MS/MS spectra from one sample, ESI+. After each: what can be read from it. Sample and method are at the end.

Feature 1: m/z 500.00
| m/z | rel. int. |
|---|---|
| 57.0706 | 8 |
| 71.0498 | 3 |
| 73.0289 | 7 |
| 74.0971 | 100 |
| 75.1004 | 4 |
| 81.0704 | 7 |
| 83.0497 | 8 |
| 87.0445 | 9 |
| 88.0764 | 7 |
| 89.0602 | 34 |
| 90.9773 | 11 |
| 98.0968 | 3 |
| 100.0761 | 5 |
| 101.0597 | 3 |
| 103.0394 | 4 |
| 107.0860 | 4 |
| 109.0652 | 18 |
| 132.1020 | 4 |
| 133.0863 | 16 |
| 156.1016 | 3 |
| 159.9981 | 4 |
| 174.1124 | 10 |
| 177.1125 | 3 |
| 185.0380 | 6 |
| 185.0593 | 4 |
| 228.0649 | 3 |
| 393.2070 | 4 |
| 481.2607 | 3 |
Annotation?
Small ions: 174.1124 C8H16NO3+, 133.0863 C6H13O3+, 109.0652 C7H9O+, 100.0761 C5H10NO+, 89.0602 C4H9O2+, 88.0764 C4H10NO+, 87.0445 C4H7O2+, 83.0497 C5H7O+, 81.0704 C6H9+, 74.0971 C4H12N+, 73.0289 C3H5O2+. Possible markers: 133.0863 (polyethylene glycol unit), 89.0602 (polyethylene glycol unit). Formula: undetermined. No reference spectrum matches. RT 352 s.

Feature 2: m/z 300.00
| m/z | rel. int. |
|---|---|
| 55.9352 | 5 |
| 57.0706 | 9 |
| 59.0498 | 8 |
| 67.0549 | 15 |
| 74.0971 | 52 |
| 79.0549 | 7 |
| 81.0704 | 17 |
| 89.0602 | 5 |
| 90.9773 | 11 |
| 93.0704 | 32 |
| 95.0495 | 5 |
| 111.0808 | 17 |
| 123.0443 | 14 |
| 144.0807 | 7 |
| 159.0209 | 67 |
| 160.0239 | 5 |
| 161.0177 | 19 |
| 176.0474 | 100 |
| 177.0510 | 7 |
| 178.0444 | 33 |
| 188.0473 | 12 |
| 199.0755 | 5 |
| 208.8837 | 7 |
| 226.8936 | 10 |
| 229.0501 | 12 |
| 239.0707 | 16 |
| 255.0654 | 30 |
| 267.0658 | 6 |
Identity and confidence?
Likely metal adduct ion. Estimated probability 0.80. RT 352 s.

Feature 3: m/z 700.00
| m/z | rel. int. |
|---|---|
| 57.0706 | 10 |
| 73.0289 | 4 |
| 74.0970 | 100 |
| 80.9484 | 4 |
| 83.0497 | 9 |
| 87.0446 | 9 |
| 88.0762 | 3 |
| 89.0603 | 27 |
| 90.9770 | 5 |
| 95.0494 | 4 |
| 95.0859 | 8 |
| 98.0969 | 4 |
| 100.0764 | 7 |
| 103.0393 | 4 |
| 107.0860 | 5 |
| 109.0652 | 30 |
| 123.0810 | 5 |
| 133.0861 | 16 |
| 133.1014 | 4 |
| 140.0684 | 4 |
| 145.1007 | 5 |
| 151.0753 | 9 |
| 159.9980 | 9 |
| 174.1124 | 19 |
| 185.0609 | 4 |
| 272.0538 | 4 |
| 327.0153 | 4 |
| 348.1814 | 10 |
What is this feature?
Small ions: 174.1124 C8H16NO3+, 133.0861 C6H13O3+, 123.0810 C8H11O+, 109.0652 C7H9O+, 95.0859 C7H11+, 89.0603 C4H9O2+, 87.0446 C4H7O2+, 83.0497 C5H7O+, 74.0970 C4H12N+. Possible markers: 133.0861 (polyethylene glycol unit), 89.0603 (polyethylene glycol unit). Formula: undetermined. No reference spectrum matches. RT 355 s.

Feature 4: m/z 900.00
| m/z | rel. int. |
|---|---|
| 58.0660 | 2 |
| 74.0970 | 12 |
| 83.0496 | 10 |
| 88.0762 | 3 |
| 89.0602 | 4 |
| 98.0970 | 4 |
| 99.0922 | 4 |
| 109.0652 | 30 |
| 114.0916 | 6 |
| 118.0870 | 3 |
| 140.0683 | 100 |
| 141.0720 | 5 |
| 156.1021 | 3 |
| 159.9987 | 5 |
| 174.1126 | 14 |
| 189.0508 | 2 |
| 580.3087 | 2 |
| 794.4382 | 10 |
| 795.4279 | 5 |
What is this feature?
Small ions: 174.1126 C8H16NO3+, 114.0916 C6H12NO+, 109.0652 C7H9O+, 83.0496 C5H7O+, 74.0970 C4H12N+. Formula: undetermined. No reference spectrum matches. RT 353 s.

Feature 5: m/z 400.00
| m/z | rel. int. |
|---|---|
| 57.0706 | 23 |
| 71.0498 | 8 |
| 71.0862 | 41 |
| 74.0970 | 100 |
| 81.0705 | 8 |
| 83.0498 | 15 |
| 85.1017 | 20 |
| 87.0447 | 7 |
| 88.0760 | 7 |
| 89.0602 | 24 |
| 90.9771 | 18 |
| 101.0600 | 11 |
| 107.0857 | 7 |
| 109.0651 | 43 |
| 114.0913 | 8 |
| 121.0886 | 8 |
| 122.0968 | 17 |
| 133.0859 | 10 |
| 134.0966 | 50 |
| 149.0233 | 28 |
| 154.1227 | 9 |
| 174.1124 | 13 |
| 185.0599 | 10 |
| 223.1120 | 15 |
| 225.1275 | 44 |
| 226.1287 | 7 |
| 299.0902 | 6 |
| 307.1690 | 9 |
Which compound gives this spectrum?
Small ions: 174.1124 C8H16NO3+, 154.1227 C9H16NO+, 134.0966 C9H12N+, 133.0859 C6H13O3+, 122.0968 C8H12N+, 114.0913 C6H12NO+, 109.0651 C7H9O+, 107.0857 C8H11+, 101.0600 C5H9O2+, 89.0602 C4H9O2+, 88.0760 C4H10NO+, 87.0447 C4H7O2+, 85.1017 C6H13+, 83.0498 C5H7O+, 81.0705 C6H9+, 74.0970 C4H12N+, 71.0862 C5H11+, 71.0498 C4H7O+. Possible markers: 89.0602 (polyethylene glycol unit). Formula: undetermined. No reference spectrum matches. RT 354 s.

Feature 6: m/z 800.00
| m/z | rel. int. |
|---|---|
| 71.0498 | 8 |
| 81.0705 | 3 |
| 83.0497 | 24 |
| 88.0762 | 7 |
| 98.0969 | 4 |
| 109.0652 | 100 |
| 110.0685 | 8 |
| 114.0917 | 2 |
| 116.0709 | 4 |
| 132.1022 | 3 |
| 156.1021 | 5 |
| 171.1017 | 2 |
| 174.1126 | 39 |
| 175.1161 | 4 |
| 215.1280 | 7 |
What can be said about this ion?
Small ions: 174.1126 C8H16NO3+, 109.0652 C7H9O+, 88.0762 C4H10NO+, 83.0497 C5H7O+, 71.0498 C4H7O+. Formula: undetermined. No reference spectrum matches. RT 355 s.

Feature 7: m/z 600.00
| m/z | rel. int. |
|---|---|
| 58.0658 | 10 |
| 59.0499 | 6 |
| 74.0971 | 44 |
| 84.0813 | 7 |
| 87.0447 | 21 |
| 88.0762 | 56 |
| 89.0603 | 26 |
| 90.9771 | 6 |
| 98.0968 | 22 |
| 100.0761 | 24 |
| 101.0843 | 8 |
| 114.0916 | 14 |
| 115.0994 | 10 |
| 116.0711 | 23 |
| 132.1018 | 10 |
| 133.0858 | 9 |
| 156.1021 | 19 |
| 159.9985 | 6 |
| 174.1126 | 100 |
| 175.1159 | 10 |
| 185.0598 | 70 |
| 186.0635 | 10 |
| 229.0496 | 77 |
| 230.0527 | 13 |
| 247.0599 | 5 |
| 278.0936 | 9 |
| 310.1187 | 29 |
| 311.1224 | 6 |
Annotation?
Small ions: 174.1126 C8H16NO3+, 156.1021 C8H14NO2+, 133.0858 C6H13O3+, 132.1018 C6H14NO2+, 116.0711 C5H10NO2+, 114.0916 C6H12NO+, 100.0761 C5H10NO+, 98.0968 C6H12N+, 89.0603 C4H9O2+, 88.0762 C4H10NO+, 87.0447 C4H7O2+, 84.0813 C5H10N+, 74.0971 C4H12N+. Possible markers: 89.0603 (polyethylene glycol unit). Formula: undetermined. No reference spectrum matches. RT 355 s.

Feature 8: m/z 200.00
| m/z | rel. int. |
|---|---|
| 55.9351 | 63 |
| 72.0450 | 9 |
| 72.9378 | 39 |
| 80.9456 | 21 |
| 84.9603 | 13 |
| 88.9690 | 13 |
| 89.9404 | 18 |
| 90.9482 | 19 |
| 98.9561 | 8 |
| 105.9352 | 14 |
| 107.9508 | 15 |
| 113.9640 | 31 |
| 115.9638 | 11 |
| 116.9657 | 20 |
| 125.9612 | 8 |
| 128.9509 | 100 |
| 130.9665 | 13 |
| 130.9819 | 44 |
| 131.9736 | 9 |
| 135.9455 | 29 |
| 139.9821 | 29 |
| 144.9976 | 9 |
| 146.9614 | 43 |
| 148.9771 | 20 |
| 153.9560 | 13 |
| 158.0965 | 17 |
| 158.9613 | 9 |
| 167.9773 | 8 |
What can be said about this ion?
Likely inorganic or metal-containing ion. Estimated probability 0.80. RT 354 s.

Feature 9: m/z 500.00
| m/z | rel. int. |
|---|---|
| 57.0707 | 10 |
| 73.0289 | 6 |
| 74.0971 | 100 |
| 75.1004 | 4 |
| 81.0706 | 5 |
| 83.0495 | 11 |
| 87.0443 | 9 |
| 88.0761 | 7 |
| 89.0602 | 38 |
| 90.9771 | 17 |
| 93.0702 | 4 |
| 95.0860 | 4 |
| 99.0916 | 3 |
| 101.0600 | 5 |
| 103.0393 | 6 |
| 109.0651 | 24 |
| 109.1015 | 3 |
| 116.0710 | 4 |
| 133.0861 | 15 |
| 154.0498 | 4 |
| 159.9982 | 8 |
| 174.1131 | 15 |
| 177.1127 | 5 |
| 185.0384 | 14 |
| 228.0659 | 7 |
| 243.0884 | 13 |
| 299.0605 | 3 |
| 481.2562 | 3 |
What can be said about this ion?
Small ions: 174.1131 C8H16NO3+, 133.0861 C6H13O3+, 109.0651 C7H9O+, 103.0393 C4H7O3+, 89.0602 C4H9O2+, 88.0761 C4H10NO+, 87.0443 C4H7O2+, 83.0495 C5H7O+, 74.0971 C4H12N+, 73.0289 C3H5O2+. Possible markers: 133.0861 (polyethylene glycol unit), 89.0602 (polyethylene glycol unit). Formula: undetermined. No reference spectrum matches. RT 354 s.

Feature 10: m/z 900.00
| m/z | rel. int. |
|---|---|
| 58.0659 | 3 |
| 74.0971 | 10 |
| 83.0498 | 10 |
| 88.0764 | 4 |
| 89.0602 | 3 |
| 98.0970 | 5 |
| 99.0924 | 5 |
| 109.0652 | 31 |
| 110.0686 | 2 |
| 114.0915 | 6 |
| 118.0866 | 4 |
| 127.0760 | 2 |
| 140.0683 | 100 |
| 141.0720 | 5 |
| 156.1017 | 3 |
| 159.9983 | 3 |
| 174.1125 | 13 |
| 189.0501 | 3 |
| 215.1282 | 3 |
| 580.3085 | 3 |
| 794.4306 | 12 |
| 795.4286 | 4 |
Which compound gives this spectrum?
Small ions: 174.1125 C8H16NO3+, 114.0915 C6H12NO+, 109.0652 C7H9O+, 99.0924 C5H11N2+, 98.0970 C6H12N+, 83.0498 C5H7O+, 74.0971 C4H12N+. Formula: undetermined. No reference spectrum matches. RT 355 s.

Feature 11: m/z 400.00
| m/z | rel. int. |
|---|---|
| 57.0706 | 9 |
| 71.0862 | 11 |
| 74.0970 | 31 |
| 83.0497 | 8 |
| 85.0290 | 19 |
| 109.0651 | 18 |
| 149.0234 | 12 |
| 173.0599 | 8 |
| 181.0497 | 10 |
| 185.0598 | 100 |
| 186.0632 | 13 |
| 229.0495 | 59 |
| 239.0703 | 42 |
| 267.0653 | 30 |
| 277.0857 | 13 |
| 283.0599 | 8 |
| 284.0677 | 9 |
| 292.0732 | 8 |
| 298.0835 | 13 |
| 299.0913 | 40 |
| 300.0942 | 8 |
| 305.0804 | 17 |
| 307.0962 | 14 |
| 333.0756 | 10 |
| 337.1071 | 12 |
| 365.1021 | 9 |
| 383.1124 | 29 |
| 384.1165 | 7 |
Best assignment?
Small ions: 109.0651 C7H9O+, 85.0290 C4H5O2+, 83.0497 C5H7O+, 74.0970 C4H12N+, 71.0862 C5H11+. Formula: undetermined. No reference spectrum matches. RT 352 s.

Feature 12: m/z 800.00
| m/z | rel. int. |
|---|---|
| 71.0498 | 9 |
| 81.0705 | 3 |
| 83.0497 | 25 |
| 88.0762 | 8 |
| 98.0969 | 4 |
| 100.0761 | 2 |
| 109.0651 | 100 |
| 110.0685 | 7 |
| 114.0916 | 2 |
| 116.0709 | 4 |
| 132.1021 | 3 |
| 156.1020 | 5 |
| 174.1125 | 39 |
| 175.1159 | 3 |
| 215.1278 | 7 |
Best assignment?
Small ions: 174.1125 C8H16NO3+, 109.0651 C7H9O+, 88.0762 C4H10NO+, 83.0497 C5H7O+, 71.0498 C4H7O+. Formula: undetermined. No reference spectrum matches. RT 353 s.

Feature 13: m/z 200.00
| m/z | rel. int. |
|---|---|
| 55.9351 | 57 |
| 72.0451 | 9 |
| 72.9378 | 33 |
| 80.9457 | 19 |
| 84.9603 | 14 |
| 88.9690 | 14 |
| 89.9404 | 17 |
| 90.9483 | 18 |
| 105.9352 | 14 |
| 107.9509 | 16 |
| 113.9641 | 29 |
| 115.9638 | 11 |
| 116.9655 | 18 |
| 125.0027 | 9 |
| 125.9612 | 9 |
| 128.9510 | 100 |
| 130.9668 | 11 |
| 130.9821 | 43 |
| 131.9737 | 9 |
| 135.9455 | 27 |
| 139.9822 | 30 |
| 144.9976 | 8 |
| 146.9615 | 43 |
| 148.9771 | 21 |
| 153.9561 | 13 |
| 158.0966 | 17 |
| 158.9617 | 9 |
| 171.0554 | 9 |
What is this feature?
Likely inorganic or metal-containing ion. Estimated probability 0.80. RT 356 s.

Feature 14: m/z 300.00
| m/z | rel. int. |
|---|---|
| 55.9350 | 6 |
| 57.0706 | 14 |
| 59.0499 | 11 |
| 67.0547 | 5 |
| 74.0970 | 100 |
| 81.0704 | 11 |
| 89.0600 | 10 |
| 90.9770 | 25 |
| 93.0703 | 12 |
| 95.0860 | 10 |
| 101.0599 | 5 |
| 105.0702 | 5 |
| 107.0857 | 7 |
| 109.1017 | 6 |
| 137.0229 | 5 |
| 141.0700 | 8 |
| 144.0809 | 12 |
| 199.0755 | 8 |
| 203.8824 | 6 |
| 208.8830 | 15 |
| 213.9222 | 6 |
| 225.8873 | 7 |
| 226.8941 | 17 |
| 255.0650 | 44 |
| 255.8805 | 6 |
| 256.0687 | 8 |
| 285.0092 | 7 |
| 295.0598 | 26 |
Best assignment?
Likely metal adduct ion. This scan alone may not settle the call. Estimated probability 0.78. RT 354 s.

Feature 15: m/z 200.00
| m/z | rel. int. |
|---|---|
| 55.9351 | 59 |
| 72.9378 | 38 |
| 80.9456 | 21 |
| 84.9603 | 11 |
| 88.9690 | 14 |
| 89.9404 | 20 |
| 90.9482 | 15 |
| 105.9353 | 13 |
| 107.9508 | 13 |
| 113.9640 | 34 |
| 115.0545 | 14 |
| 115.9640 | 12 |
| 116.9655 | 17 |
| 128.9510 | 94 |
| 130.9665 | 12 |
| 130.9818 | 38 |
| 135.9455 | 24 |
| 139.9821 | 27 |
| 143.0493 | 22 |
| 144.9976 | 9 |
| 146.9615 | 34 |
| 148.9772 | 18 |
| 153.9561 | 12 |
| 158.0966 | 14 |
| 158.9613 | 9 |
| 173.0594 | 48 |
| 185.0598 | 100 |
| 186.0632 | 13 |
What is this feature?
Likely inorganic or metal-containing ion. Estimated probability 0.80. RT 352 s.

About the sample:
Mass spectrometer: Q Exactive HF
Preparation in this study: Natural product mixture at 5 ug/mL; Q Exactive HF; acquisition modes DDA, DIA (SWATH-like) and AIF.
This injection: material: mixture of natural product standards; method: data-independent acquisition (DIA/SWATH), Q Exactive HF; run type: standard; dose: 5 ug/mL
Study: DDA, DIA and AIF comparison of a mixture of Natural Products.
Tags: DDA MS/MS, DIA, AIF, Natural Products
